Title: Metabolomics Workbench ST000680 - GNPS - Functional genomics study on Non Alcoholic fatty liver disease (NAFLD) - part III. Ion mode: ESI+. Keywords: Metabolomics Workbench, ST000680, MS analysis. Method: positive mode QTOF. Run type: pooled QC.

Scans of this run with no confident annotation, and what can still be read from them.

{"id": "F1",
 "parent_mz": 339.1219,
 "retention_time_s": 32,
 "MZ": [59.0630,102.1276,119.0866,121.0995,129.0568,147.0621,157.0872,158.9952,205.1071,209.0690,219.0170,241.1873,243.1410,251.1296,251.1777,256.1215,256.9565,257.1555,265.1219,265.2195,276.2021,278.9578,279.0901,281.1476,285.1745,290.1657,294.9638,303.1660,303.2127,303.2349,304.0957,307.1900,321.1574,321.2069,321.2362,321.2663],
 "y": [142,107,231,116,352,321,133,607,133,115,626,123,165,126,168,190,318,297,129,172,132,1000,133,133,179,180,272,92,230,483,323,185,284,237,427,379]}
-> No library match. No formula scored well. Mass differences fit C2H2O3 to 265.1219. Small ions: 102.1276 C6H16N+.

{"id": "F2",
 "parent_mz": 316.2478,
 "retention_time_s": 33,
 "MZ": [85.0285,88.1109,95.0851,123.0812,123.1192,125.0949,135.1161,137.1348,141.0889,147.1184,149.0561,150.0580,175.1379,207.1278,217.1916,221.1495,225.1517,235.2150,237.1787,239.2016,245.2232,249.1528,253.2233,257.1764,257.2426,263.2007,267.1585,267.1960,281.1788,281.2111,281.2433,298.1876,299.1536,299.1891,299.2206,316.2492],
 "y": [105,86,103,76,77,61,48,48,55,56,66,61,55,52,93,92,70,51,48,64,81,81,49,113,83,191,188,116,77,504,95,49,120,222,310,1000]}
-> Tentative composition C17H34NO4+.

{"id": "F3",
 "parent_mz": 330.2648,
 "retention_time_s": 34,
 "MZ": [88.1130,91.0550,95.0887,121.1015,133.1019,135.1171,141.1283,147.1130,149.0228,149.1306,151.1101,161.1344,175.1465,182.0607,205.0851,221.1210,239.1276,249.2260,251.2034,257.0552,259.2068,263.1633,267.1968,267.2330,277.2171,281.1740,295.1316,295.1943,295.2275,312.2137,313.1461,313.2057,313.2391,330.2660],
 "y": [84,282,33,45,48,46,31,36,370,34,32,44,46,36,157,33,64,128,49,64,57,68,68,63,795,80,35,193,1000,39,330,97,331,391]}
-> Tentative composition C18H36NO4+. This ion alone may not settle the call.
Peak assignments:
  m/z 91.0550 C7H7+
  m/z 121.1015 C9H13+
  m/z 133.1019 C10H13+
  m/z 135.1171 C10H15+
  m/z 267.2330 C17H31O2+ loss of CH5NO2
  m/z 277.2171 C18H29O2+ loss of 2 H2O + NH3
  m/z 295.2275 C18H31O3+ loss of H2O + NH3
  m/z 330.2660 C18H36NO4+ precursor

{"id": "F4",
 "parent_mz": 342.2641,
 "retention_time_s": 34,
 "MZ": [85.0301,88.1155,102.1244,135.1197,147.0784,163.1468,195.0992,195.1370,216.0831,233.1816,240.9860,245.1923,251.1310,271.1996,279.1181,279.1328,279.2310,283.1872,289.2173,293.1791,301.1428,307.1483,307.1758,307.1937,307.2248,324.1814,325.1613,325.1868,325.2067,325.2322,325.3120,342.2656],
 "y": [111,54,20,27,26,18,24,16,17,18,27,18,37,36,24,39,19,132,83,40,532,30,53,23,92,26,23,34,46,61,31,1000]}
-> Tentative composition C19H36NO4+.

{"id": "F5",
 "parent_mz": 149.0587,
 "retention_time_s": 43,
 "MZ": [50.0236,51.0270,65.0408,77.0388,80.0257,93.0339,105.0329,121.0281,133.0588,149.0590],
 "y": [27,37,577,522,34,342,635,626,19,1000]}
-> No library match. No formula scored well. Mass differences fit C2H4 to 121.0281. Small ions: 93.0339 C6H5O+, 77.0388 C6H5+.

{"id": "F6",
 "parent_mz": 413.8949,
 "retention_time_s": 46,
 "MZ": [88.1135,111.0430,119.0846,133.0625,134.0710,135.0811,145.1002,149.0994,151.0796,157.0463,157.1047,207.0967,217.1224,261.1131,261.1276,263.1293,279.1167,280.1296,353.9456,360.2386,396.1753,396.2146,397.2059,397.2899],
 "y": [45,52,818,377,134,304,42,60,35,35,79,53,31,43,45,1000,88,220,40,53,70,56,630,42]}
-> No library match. No formula scored well. Small ions: 135.0811 C9H11O+, 134.0710 C7H8N3+, 119.0846 C9H11+.

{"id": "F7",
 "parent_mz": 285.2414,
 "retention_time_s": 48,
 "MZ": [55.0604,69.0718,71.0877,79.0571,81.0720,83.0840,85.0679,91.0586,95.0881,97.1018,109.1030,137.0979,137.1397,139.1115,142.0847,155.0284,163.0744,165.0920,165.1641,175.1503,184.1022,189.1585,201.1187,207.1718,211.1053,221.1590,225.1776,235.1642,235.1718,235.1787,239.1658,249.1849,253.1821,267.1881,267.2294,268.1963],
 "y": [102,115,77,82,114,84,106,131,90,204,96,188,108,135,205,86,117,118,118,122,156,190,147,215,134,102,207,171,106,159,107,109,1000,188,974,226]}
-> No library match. No formula scored well. Mass differences fit H2O to 267.2294. Small ions: 165.1641 C12H21+, 97.1018 C7H13+.

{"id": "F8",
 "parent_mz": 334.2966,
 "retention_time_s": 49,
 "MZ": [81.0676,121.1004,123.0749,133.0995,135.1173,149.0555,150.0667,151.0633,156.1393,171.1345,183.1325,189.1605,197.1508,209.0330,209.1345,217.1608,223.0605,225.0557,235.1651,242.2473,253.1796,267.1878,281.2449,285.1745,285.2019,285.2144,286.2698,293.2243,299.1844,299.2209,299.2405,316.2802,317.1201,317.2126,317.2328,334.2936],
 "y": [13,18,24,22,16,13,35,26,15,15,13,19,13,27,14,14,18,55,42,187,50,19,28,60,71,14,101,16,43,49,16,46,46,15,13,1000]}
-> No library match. No formula scored well. Small ions: 121.1004 C9H13+.

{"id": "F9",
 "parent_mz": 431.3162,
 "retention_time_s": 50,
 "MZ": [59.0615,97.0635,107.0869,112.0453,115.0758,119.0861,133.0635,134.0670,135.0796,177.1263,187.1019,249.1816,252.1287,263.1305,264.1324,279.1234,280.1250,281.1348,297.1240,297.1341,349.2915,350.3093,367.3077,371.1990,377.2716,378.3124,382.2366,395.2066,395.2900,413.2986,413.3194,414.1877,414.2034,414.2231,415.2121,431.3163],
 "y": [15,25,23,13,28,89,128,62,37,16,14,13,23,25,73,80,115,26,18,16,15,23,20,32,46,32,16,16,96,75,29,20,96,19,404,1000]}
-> Tentative composition C27H43O4+. The call may need more than this one scan.

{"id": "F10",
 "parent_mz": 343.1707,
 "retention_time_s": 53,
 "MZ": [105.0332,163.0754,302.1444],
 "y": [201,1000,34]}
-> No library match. Candidate ion formulas, none certain: C12H27N2O9+, score 0.11.

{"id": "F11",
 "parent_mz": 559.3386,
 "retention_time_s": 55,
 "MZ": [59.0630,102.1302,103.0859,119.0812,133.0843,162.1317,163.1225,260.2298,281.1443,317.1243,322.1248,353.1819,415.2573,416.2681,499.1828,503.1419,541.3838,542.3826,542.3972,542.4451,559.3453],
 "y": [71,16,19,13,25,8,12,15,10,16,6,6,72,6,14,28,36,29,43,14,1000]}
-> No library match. No formula scored well. Small ions: 163.1225 C10H15N2+, 119.0812 C4H11N2O2+, 103.0859 C4H11N2O+.

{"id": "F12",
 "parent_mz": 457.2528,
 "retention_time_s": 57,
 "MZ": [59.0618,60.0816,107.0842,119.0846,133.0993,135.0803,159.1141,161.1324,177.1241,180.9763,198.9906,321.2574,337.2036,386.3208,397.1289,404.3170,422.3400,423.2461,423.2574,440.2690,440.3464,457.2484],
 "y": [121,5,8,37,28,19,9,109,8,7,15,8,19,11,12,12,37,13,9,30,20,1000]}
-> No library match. No formula scored well. Small ions: 161.1324 C12H17+, 135.0803 C9H11O+, 119.0846 C9H11+.

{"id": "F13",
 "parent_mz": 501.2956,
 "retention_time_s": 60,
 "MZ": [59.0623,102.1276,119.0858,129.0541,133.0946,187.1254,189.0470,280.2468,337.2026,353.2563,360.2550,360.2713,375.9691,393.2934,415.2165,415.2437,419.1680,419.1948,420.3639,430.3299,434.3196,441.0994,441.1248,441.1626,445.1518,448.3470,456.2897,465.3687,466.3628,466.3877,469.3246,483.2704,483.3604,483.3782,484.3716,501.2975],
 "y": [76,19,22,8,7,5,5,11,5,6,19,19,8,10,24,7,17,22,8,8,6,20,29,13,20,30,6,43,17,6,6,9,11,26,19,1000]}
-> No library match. No formula scored well. Small ions: 119.0858 C9H11+, 102.1276 C6H16N+.

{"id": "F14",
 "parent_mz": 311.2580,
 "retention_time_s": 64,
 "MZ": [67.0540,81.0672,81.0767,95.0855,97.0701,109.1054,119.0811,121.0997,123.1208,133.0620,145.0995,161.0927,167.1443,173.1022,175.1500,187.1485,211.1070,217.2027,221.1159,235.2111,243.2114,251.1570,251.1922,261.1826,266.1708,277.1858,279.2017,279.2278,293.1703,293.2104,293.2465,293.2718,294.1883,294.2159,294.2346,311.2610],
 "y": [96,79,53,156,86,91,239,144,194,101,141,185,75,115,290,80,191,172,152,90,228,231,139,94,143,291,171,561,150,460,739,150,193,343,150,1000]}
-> Ion formula C19H35O3+; adduct and structure open.

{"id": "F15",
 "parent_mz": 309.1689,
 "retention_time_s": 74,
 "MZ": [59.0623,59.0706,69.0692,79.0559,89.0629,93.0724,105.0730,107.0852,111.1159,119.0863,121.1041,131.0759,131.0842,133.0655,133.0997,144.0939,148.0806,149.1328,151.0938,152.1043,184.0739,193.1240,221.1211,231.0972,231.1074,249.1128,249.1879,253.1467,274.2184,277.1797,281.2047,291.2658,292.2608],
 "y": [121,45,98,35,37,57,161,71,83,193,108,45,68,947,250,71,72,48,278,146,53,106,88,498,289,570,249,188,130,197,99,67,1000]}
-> Tentative composition C17H25O5+. The call may need more than this one scan.

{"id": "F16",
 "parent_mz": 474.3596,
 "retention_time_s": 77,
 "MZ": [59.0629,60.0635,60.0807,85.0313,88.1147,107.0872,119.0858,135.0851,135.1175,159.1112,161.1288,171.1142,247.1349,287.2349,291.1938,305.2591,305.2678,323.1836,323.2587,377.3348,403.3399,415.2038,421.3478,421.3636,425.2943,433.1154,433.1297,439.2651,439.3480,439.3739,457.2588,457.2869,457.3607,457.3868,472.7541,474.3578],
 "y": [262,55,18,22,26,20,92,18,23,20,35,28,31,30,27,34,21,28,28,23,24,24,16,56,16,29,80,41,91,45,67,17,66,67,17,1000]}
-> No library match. No formula scored well. Small ions: 135.1175 C10H15+, 119.0858 C9H11+, 60.0807 C3H10N+.
